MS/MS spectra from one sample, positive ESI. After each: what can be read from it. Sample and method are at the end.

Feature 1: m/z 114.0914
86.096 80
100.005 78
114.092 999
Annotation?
Likely formula C6H11NO ([M+H]+, ion C6H12NO+). A better scan would help confirm this. Estimated probability 0.85. Retention 8.7 min.
Possible structures for C6H11NO [M+H]+ (probability): N-Formylpiperidine, O=CN1CCCCC1: 0.27; 3-(2-methylpropyl)aziridin-2-one, CC(C)CC1NC1=O: 0.12; 3-butan-2-ylaziridin-2-one, CCC(C)C1NC1=O: 0.11; none of these: 0.50
Peak assignments: 86.096: C5H12N+ (loss of CO); 114.092: C6H12NO+ (precursor)

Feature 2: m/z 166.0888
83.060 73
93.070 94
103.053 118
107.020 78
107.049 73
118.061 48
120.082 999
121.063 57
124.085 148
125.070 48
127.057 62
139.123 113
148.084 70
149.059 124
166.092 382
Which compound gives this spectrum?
Neutral losses: CH2O2 to 120.082. Formula: undetermined. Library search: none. Retention 8.9 min.

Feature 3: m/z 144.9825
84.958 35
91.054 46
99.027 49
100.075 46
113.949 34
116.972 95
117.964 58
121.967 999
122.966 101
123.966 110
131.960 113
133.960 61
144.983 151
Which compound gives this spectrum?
Reads as inorganic or metal-containing ion. Estimated probability 0.80. Retention 8.7 min.

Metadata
Study organism: Homo sapiens
Mass spectrometer: maXis
Run details: setting: anaerobic; method: C18 reverse phase, positive ESI, maXis Impact HD; strain: Acidaminococcus sp. D21; medium: reinforced clostridial medium; extract: SPE, 100% methanol elution; material: culture supernatant
Project: HMP cultures full set
MassIVE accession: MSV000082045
